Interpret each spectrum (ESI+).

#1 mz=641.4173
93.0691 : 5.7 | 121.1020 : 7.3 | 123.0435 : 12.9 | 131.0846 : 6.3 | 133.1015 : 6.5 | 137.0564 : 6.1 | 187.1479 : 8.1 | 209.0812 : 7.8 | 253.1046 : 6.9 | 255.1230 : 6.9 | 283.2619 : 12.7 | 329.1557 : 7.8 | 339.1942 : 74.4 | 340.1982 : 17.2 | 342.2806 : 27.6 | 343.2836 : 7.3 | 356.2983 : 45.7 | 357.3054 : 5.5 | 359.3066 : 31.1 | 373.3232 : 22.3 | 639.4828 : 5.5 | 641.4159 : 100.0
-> Ion formula probably C40H58NaO5+. This scan alone may not settle the call. tR 584 s.

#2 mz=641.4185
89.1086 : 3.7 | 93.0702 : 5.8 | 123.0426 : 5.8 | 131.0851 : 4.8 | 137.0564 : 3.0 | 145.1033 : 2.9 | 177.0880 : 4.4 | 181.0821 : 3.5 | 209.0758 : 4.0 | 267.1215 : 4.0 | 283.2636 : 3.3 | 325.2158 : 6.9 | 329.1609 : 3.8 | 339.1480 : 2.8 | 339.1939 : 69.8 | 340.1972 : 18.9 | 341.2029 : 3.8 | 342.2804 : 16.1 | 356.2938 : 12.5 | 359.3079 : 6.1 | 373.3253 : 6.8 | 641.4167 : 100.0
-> Ion formula probably C40H58NaO5+. tR 586 s.
Ranked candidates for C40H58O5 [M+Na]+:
  CC(C)C1(O)C(=O)C2C3=C(CCC4C(C)(C)CCCC34C=O)C1C1C(O)(C(C)C)C(=O)C=C3C4(C)CCCC(C)(C)C4CCC321: 0.52
  something else: 0.48
Peaks:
  641.4167 C40H58NaO5+ precursor
  339.1939 C20H28NaO3+
  283.2636 C18H35O2+
  267.1215 C12H20NaO5+
  131.0851 C10H11+
  123.0426 C5H8NaO2+
  93.0702 C7H9+

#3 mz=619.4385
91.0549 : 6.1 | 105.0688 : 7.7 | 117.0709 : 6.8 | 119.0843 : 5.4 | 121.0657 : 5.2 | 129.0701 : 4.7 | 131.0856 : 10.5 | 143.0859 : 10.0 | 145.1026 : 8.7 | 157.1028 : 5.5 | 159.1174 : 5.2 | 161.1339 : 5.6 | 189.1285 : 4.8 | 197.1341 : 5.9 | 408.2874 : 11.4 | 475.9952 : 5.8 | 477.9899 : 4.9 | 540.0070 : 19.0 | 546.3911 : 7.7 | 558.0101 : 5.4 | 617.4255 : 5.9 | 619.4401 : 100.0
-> Ion formula probably C40H59O5+. tR 587 s.

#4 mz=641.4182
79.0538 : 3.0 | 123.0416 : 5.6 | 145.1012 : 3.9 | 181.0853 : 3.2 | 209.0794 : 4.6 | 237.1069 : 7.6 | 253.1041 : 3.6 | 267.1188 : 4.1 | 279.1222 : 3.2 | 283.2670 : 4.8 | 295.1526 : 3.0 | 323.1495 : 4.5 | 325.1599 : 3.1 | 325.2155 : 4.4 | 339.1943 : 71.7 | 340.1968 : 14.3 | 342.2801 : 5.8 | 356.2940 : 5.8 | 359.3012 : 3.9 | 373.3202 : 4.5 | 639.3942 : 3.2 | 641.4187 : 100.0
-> Ion formula probably C40H58NaO5+. tR 588 s.
Ranked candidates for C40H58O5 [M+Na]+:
  CC(C)C1(O)C(=O)C2C3=C(CCC4C(C)(C)CCCC34C=O)C1C1C(O)(C(C)C)C(=O)C=C3C4(C)CCCC(C)(C)C4CCC321: 0.52
  something else: 0.48
Peaks:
  641.4187 C40H58NaO5+ precursor
  339.1943 C20H28NaO3+
  325.1599 C24H21O+
  295.1526 C14H24NaO5+
  253.1041 C11H18NaO5+
  209.0794 C9H14NaO4+
  181.0853 C10H13O3+
  145.1012 C11H13+
  123.0416 C5H8NaO2+
  79.0538 C6H7+

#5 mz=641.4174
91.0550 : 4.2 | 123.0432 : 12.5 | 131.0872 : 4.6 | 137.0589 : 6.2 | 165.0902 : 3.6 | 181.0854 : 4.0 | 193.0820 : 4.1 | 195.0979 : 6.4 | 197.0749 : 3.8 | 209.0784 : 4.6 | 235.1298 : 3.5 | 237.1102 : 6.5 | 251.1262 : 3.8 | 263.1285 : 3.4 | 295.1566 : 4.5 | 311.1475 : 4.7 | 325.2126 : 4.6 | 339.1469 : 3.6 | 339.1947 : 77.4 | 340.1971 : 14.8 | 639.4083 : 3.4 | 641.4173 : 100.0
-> Ion formula probably C40H58NaO5+. This scan alone may not settle the call. tR 592 s.
Ranked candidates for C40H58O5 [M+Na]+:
  CC(C)C1(O)C(=O)C2C3=C(CCC4C(C)(C)CCCC34C=O)C1C1C(O)(C(C)C)C(=O)C=C3C4(C)CCCC(C)(C)C4CCC321: 0.32
  something else: 0.68
Peaks:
  641.4173 C40H58NaO5+ precursor
  263.1285 C15H19O4+
  251.1262 C12H20NaO4+
  237.1102 C11H18NaO4+
  209.0784 C9H14NaO4+
  181.0854 C10H13O3+
  91.0550 C7H7+

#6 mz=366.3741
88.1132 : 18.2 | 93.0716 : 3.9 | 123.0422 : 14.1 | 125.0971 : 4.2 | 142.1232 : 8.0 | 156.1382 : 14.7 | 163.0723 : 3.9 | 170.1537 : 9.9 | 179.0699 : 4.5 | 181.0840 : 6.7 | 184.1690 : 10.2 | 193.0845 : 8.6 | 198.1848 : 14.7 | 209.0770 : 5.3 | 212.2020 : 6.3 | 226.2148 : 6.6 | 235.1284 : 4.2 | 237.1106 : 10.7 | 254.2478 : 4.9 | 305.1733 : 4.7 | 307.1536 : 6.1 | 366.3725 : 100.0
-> A weak lead: FA 18:1 amide of hexylamine, C24H47NO, [M+H]+. tR 593 s.

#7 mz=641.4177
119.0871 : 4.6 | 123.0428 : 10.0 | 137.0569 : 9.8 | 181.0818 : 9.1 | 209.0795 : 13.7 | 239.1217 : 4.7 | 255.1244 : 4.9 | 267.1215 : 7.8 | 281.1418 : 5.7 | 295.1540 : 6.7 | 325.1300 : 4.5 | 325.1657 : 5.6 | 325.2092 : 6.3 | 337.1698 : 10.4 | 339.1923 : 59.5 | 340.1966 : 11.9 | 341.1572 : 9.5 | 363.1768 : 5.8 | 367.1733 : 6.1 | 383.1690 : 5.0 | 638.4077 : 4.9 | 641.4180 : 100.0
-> Ion formula probably C40H58NaO5+. This scan alone may not settle the call. tR 593 s.
Ranked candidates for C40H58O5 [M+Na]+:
  CC(C)C1(O)C(=O)C2C3=C(CCC4C(C)(C)CCCC34C=O)C1C1C(O)(C(C)C)C(=O)C=C3C4(C)CCCC(C)(C)C4CCC321: 0.32
  something else: 0.68
Peaks:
  641.4180 C40H58NaO5+ precursor
  339.1923 C20H28NaO3+
  295.1540 C16H23O5+
  267.1215 C12H20NaO5+
  255.1244 C13H19O5+
  209.0795 C9H14NaO4+
  137.0569 C6H10NaO2+
  123.0428 C5H8NaO2+

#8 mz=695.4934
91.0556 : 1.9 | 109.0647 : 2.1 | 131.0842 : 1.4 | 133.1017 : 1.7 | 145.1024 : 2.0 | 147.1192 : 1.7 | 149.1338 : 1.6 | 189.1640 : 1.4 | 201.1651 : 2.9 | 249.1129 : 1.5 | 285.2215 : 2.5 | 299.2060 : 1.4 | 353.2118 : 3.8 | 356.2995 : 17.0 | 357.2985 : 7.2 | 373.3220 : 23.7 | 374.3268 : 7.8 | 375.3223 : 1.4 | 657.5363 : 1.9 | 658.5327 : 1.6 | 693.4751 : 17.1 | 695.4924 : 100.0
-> Fragments with one fitting formula: 133.1017 C10H13+. No confident formula. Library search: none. tR 597 s.

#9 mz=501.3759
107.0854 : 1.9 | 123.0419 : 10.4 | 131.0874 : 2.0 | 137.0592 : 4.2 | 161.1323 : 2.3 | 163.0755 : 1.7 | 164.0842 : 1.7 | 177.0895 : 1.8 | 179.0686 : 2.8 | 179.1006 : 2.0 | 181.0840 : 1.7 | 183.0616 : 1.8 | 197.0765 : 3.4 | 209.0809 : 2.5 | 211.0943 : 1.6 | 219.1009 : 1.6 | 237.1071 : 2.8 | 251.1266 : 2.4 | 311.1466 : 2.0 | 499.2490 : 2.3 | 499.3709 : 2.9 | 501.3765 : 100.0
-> Fragments with one fitting formula: 161.1323 C12H17+, 107.0854 C8H11+. No confident formula. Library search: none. tR 599 s.

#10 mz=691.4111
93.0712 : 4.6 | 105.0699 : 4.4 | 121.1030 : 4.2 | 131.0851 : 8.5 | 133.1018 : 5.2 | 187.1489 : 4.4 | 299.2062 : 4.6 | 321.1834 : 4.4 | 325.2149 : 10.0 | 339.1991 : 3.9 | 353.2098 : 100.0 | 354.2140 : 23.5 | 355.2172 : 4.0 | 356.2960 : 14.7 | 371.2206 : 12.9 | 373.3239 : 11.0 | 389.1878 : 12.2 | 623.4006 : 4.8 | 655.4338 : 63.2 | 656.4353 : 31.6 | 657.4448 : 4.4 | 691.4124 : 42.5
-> Mass differences fit HCl to 655.4338. Fragments with one fitting formula: 133.1018 C10H13+, 131.0851 C10H11+. No confident formula. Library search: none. tR 601 s.

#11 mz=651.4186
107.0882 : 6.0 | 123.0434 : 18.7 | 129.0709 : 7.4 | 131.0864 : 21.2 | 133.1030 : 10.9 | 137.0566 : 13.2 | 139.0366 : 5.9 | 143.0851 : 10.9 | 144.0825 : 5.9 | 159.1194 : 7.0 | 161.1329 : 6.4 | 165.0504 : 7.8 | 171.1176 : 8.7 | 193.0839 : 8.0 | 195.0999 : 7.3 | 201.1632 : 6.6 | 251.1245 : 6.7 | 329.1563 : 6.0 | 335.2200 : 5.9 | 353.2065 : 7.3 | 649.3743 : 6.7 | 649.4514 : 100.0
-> Fragments with one fitting formula: 171.1176 C13H15+, 161.1329 C12H17+, 143.0851 C11H11+, 131.0864 C10H11+. No confident formula. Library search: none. tR 602 s.

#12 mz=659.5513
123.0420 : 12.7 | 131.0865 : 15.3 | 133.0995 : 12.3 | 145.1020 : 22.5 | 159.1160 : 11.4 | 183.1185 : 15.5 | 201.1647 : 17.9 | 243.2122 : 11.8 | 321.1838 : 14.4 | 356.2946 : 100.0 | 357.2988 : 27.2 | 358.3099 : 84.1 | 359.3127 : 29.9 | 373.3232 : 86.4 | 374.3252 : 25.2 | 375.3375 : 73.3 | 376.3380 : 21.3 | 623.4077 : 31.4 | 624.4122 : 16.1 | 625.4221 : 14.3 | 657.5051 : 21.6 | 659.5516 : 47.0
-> Fragments with one fitting formula: 145.1020 C11H13+, 131.0865 C10H11+. No confident formula. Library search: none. tR 610 s.

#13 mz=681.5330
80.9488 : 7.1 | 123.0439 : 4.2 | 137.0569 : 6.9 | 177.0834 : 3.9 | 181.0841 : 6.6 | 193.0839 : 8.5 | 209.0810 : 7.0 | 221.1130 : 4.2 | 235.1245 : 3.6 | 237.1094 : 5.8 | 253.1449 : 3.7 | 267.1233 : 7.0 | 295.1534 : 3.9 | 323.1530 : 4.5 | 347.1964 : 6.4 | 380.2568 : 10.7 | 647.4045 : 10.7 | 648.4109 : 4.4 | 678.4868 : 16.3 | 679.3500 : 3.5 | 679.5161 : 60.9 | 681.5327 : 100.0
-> Tentative formulas, best first: C37H75N2NaO5P+, score 0.08. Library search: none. tR 610 s.

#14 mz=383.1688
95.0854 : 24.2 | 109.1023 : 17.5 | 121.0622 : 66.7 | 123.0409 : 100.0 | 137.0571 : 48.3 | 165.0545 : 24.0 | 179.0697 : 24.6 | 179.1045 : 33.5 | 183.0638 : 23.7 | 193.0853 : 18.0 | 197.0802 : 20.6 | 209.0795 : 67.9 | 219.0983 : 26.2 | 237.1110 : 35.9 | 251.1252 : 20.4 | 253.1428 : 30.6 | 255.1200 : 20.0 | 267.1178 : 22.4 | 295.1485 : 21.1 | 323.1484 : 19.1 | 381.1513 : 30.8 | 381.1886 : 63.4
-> Likely formula C17H28O8 ([M+Na]+, ion C17H28NaO8+). tR 611 s.
Peaks:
  323.1484 C15H24NaO6+ (C2H4O2 lost)
  255.1200 C11H20NaO5+ (C6H8O3 lost)
  251.1252 C12H20NaO4+ (C5H8O4 lost)
  237.1110 C11H18NaO4+ (C6H10O4 lost)
  209.0795 C9H14NaO4+ (C8H14O4 lost)
  183.0638 C7H12NaO4+
  179.1045 C9H16NaO2+
  165.0545 C9H9O3+
  137.0571 C6H10NaO2+
  121.0622 C6H10NaO+
  109.1023 C8H13+
  95.0854 C7H11+

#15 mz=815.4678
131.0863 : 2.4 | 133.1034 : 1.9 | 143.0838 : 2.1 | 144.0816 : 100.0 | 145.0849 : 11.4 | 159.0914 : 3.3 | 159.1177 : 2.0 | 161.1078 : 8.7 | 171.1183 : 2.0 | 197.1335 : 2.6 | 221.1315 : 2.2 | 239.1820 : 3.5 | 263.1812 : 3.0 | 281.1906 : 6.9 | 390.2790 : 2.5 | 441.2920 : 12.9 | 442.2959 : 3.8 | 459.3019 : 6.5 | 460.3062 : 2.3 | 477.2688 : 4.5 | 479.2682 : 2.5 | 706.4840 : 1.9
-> Fragments with one fitting formula: 161.1078 C10H13N2+, 144.0816 C10H10N+. No confident formula. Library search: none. tR 611 s.

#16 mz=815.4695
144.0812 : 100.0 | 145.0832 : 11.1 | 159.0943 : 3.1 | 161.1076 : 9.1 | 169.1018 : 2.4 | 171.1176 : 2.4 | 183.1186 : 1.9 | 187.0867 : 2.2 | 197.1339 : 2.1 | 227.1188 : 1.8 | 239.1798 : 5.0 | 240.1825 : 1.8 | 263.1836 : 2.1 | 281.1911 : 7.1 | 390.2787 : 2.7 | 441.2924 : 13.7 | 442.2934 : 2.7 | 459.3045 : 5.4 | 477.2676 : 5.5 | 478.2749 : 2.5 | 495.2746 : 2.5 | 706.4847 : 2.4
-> Fragments with one fitting formula: 161.1076 C10H13N2+, 144.0812 C10H10N+. No confident formula. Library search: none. tR 613 s.

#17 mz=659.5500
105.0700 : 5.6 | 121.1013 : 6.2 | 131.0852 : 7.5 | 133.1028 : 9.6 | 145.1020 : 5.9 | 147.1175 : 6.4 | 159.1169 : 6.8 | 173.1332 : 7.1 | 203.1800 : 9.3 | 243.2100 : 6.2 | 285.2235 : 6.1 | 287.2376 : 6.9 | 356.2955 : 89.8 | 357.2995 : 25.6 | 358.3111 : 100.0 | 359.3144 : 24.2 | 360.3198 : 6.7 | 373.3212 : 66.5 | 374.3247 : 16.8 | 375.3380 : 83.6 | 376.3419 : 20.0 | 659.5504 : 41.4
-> Fragments with one fitting formula: 173.1332 C13H17+, 159.1169 C12H15+, 147.1175 C11H15+, 145.1020 C11H13+, 131.0852 C10H11+, 121.1013 C9H13+, 105.0700 C8H9+. No confident formula. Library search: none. tR 614 s.

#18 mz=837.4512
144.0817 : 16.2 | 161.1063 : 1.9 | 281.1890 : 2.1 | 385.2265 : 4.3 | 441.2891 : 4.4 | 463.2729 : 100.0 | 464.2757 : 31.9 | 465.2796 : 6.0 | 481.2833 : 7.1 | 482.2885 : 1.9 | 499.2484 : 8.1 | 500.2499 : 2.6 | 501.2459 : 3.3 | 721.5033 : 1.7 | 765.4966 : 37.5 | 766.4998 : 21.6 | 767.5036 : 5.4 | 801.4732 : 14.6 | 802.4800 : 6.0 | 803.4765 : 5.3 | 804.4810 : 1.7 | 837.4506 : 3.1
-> Mass differences fit HCl to 801.4732. Fragments with one fitting formula: 144.0817 C10H10N+. No confident formula. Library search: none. tR 622 s.

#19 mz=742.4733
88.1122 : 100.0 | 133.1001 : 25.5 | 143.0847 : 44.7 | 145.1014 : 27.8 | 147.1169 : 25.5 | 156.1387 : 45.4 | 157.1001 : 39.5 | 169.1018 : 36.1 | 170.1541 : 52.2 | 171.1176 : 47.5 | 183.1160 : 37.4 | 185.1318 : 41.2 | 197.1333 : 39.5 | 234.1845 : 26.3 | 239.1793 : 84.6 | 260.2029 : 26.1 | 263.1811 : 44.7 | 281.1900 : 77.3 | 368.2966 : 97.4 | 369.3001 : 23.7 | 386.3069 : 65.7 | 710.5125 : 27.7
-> Fragments with one fitting formula: 171.1176 C13H15+, 169.1018 C13H13+, 156.1387 C9H18NO+, 147.1169 C11H15+, 145.1014 C11H13+, 88.1122 C5H14N+. No confident formula. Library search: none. tR 629 s.

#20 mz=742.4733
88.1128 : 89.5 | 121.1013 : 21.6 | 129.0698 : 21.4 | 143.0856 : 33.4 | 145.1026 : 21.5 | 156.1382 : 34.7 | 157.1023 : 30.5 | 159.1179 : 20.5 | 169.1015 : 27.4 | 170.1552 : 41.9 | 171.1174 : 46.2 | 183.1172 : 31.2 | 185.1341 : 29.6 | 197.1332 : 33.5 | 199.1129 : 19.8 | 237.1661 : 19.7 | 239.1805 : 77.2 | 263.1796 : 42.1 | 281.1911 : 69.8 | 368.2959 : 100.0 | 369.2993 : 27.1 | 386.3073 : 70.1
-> Fragments with one fitting formula: 171.1174 C13H15+, 169.1015 C13H13+, 159.1179 C12H15+, 143.0856 C11H11+, 129.0698 C10H9+, 121.1013 C9H13+, 88.1128 C5H14N+. No confident formula. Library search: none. tR 634 s.

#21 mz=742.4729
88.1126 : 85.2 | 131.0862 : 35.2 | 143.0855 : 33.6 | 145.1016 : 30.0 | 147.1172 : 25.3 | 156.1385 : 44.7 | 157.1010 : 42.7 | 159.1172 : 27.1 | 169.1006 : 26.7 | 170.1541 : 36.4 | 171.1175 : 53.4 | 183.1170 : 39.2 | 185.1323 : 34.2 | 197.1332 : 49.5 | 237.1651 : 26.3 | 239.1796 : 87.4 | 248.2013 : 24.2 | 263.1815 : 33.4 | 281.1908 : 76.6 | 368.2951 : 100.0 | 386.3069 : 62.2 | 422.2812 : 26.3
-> Fragments with one fitting formula: 171.1175 C13H15+, 159.1172 C12H15+, 157.1010 C12H13+, 156.1385 C9H18NO+, 147.1172 C11H15+, 145.1016 C11H13+, 143.0855 C11H11+, 131.0862 C10H11+, 88.1126 C5H14N+. No confident formula. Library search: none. tR 635 s.

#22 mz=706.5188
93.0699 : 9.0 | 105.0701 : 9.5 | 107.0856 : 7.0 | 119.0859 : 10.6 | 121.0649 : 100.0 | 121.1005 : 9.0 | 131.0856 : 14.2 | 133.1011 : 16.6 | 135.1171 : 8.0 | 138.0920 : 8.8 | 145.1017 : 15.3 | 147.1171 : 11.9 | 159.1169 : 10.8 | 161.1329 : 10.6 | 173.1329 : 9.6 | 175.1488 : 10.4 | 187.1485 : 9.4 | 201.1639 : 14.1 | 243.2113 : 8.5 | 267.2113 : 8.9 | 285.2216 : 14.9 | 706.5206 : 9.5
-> Tentative formulas, best first: C41H73NO6P+, score 0.61. Assuming C41H73NO6P+: fragments: 285.2216 C20H29O+, 267.2113 C20H27+, 243.2113 C18H27+, 201.1639 C15H21+, 187.1485 C14H19+, 175.1488 C13H19+, 173.1329 C13H17+, 161.1329 C12H17+, 159.1169 C12H15+, 147.1171 C11H15+, 145.1017 C11H13+, 138.0920 C8H12NO+, 135.1171 C10H15+, 133.1011 C10H13+, 131.0856 C10H11+, 121.1005 C9H13+, 121.0649 C8H9O+, 119.0859 C9H11+, 107.0856 C8H11+, 105.0701 C8H9+, 93.0699 C7H9+. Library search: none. tR 637 s.

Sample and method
Instrument: maXis
Study design: Crude synthetic mixtures of N-acyl amides, made with fatty acids of different chain lengths and unsaturation, were analysed by LC-MS/MS. The spectra serve as reference standards for reverse metabolomics searches of public datasets. There is no biological comparison.
Material: synthetic N-acyl amide mixture from C20:5 fatty acid
Run type: standard
Method: LC-MS/MS positive mode, maXis Q-ToF
Data set: Synthetic mixtures of acyl amides
Accession: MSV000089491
